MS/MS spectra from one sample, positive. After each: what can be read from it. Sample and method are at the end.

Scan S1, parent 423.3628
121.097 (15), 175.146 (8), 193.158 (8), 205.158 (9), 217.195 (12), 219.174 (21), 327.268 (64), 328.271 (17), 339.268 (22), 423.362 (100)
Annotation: Likely formula C30H46O ([M+H]+, ion C30H47O+). Observed at 6.0 min.
Annotated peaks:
  m/z 175.146 C13H19+
  m/z 193.158 C13H21O+
  m/z 205.158 C14H21O+
  m/z 217.195 C16H25+
  m/z 219.174 C15H23O+
  m/z 327.268 C23H35O+ loss of C7H12
  m/z 339.268 C24H35O+ loss of C6H12
  m/z 423.362 C30H47O+ precursor

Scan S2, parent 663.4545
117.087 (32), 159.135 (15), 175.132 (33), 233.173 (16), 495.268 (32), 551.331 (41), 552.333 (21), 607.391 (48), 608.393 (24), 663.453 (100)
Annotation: [M+H]+ of C42H63O4P; a weak lead is Tris(2,4-di-tert-butylphenyl)phosphate, CC(C)(C)c1ccc(OP(=O)(Oc2ccc(C(C)(C)C)cc2C(C)(C)C)Oc2ccc(C(C)(C)C)cc2C(C)(C)C)c(C(C)(C)C)c1 or something close to it. Observed at 6.4 min.

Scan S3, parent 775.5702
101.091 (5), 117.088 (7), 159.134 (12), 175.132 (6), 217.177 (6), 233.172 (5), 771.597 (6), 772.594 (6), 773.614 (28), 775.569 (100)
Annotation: Tentative composition C44H80NaO9+. Another ion of the same compound would help confirm this. Observed at 7.0 min.

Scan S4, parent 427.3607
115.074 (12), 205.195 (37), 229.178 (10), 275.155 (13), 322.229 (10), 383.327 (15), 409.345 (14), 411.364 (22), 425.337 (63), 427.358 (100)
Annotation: Tentative composition C29H47O2+. A better scan would help confirm this. Observed at 5.7 min.

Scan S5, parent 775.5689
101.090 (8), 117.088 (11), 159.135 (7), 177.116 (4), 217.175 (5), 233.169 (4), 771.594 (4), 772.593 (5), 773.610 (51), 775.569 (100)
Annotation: Tentative composition C44H80NaO9+. Another ion of the same compound would help confirm this. Observed at 7.0 min.

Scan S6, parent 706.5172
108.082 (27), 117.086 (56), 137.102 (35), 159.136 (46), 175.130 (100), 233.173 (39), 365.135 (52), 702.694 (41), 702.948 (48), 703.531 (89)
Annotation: No formula scored well. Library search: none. Observed at 6.0 min.

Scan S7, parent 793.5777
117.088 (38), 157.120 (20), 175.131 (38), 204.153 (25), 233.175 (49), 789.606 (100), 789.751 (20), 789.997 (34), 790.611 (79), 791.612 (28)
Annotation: Tentative composition C46H82O8P+. Another ion of the same compound would help confirm this. Some main peaks are unassigned, so the spectrum may be mixed. Observed at 6.4 min.

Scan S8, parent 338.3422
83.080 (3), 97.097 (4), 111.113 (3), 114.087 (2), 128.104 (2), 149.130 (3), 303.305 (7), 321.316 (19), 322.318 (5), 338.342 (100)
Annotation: Tentatively the lipid FA 22:1 amide (C22H43NO, [M+H]+). Observed at 5.9 min.
Annotated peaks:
  m/z 149.130 C11H17+
  m/z 303.305 C22H39+ loss of H2O + NH3
  m/z 321.316 C22H41O+ loss of NH3
  m/z 338.342 C22H44NO+ precursor

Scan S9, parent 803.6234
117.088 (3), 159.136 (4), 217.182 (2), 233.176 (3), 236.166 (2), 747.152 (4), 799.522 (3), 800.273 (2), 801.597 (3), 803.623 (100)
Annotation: Tentative composition C44H88N2O8P+. Another ion of the same compound would help confirm this. Observed at 6.5 min.

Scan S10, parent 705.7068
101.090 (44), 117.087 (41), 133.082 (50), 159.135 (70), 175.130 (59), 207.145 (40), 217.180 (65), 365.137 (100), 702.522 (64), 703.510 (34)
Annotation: No formula scored well. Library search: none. Observed at 6.1 min.

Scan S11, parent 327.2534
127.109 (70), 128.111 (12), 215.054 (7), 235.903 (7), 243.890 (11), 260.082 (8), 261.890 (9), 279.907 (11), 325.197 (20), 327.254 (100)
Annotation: Tentative composition C19H35O4+. A better scan would help confirm this. Some main peaks are unassigned, so the spectrum may be mixed. Observed at 6.3 min.

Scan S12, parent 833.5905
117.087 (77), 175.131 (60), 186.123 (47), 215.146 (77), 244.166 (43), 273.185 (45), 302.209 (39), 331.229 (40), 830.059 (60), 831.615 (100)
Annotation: Tentative composition C48H83NO8P+. The selected precursor is its M+1 isotope peak. Observed at 6.5 min.

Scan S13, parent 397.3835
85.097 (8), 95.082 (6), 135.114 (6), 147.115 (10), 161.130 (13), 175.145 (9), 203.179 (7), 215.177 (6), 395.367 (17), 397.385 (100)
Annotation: Tentative composition C29H49+. Observed at 6.0 min.

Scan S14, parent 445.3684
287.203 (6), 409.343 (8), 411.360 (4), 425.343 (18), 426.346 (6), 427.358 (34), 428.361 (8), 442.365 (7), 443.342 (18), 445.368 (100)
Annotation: Tentative composition C29H49O3+. Observed at 5.7 min.

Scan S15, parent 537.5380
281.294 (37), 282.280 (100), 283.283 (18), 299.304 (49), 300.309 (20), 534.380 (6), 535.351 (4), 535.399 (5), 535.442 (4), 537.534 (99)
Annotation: [M+H]+ of C34H68N2O2; a weak lead is N-[2-(hexadecanoylamino)ethyl]hexadecanamide, CCCCCCCCCCCCCCCC(=O)NCCNC(=O)CCCCCCCCCCCCCCC or something close to it. Class: Fatty Acyls. Observed at 6.0 min.
Annotated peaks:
  m/z 281.294 C18H37N2+
  m/z 282.280 C18H36NO+
  m/z 299.304 C18H39N2O+
  m/z 537.534 C34H69N2O2+ precursor
Ranked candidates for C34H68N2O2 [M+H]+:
  N-[2-(hexadecanoylamino)ethyl]hexadecanamide, CCCCCCCCCCCCCCCC(=O)NCCNC(=O)CCCCCCCCCCCCCCC 0.65
  other 0.35

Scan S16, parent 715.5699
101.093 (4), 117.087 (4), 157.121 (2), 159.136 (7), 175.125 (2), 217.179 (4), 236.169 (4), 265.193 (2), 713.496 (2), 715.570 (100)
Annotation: Tentative composition C44H76NO6+. The selected precursor is its M+1 isotope peak. Observed at 6.6 min.

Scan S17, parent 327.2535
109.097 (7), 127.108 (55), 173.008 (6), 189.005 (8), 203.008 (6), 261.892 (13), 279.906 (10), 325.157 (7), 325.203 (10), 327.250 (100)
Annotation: Tentative composition C19H35O4+. A better scan would help confirm this. Observed at 6.3 min.

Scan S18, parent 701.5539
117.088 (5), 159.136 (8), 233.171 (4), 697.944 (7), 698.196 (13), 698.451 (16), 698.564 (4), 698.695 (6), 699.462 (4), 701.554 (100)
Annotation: Tentative composition C40H77O9+. Another ion of the same compound would help confirm this. Observed at 6.3 min.

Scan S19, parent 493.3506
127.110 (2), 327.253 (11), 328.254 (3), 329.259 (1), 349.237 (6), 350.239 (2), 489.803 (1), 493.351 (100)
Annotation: Tentative composition C27H50NaO6+. Observed at 6.3 min.
Annotated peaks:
  m/z 127.110 C8H15O+
  m/z 327.253 C19H35O4+
  m/z 493.351 C27H50NaO6+ precursor

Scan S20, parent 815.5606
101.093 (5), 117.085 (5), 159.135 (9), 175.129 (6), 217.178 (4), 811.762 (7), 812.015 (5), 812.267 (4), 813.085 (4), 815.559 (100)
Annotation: Tentative composition C46H81NaO8P+. Another ion of the same compound would help confirm this. Observed at 6.4 min.

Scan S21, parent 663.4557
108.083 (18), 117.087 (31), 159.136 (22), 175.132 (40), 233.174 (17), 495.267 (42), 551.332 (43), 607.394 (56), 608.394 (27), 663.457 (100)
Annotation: [M+H]+ of C42H63O4P; a weak lead is Tris(2,4-di-tert-butylphenyl)phosphate, CC(C)(C)c1ccc(OP(=O)(Oc2ccc(C(C)(C)C)cc2C(C)(C)C)Oc2ccc(C(C)(C)C)cc2C(C)(C)C)c(C(C)(C)C)c1 or something close to it. Observed at 6.3 min.

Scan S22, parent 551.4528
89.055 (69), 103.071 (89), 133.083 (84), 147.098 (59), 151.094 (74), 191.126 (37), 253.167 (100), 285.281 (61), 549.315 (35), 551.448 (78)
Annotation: Likely formula C30H62O8 ([M+H]+, ion C30H63O8+). Observed at 5.4 min.

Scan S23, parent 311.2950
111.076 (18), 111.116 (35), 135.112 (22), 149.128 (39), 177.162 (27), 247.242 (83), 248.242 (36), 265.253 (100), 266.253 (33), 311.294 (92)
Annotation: Tentatively the lipid FA 18:1 ethyl ester (C20H38O2, [M+H]+). Some main peaks are unassigned, so the spectrum may be mixed. Observed at 5.5 min.

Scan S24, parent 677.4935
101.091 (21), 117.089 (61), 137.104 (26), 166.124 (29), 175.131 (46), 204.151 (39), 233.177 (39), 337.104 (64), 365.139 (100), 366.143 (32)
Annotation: No formula scored well. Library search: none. Observed at 5.8 min.

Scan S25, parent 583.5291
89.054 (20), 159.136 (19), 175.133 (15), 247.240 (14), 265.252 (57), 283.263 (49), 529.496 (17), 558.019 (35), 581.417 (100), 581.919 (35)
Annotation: Tentative composition C36H71O5+. Some main peaks are unassigned, so the spectrum may be mixed. Observed at 6.9 min.

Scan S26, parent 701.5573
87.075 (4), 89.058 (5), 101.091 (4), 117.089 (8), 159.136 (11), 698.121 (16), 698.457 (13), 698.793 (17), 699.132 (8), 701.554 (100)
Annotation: Tentative composition C40H77O9+. Another ion of the same compound would help confirm this. Observed at 6.4 min.

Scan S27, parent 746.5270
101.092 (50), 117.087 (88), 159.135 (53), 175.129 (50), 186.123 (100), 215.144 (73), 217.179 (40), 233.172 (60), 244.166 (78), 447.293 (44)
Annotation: Tentative composition C36H76NO14+. This spectrum alone may not be enough to confirm it. Observed at 6.1 min.

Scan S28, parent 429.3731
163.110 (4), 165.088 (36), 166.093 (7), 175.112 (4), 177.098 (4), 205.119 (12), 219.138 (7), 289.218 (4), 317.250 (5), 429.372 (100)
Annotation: Tentative composition C29H49O2+. Observed at 7.0 min.

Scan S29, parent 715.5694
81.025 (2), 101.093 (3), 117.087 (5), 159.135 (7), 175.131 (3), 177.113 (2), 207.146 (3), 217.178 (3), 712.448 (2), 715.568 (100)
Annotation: Tentative composition C44H76NO6+. The selected precursor is its M+1 isotope peak. Observed at 6.6 min.

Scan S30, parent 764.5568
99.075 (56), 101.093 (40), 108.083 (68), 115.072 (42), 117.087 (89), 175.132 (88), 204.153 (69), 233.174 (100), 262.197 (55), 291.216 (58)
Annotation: Tentative composition C42H79NNaO9+. Another ion of the same compound would help confirm this. Observed at 6.2 min.

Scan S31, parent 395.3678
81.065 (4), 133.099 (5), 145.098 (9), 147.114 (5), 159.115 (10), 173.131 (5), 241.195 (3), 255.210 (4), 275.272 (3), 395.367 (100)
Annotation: Tentative composition C29H47+. Class: Steroids and steroid derivatives. Observed at 6.0 min.
Annotated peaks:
  m/z 147.114 C11H15+
  m/z 159.115 C12H15+
  m/z 173.131 C13H17+
  m/z 241.195 C18H25+
  m/z 255.210 C19H27+
  m/z 275.272 C20H35+
  m/z 395.367 C29H47+ precursor
Ranked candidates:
  Ikshusterol, CCC(CCC(C)C1CCC2C3C(O)C=C4CC(O)CCC4(C)C3CCC12C)C(C)C as [M+H-2H2O]+ 0.19
  Stigmast-4-ene-3,6-diol, CCC(CCC(C)C1CCC2C3CC(O)C4=CC(O)CCC4(C)C3CCC12C)C(C)C as [M+H-2H2O]+ 0.04
  CCC(CCC(C)C1CCC2C3C=CC4=CC=CCC4(C)C3CCC12C)C(C)C as [M+H]+ 0.04
  other 0.73

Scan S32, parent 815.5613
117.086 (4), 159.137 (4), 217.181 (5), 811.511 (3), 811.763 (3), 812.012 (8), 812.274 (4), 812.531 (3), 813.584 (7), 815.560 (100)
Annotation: Tentative composition C46H81NaO8P+. Another ion of the same compound would help confirm this. Observed at 6.4 min.

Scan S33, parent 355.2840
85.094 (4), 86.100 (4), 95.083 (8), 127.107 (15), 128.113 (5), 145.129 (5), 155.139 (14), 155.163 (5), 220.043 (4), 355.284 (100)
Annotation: Tentative composition C21H39O4+. A better scan would help confirm this. Observed at 6.6 min.

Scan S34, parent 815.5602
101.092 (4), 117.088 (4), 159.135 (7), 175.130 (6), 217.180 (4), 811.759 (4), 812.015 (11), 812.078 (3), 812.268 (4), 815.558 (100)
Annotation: Tentative composition C46H81NaO8P+. Another ion of the same compound would help confirm this. Observed at 6.4 min.

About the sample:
Organism or sample type: Homo sapiens
Mass spectrometer: maXis
Sample metadata: material: skin; clinical group: healthy
Title: DrugMetabolism
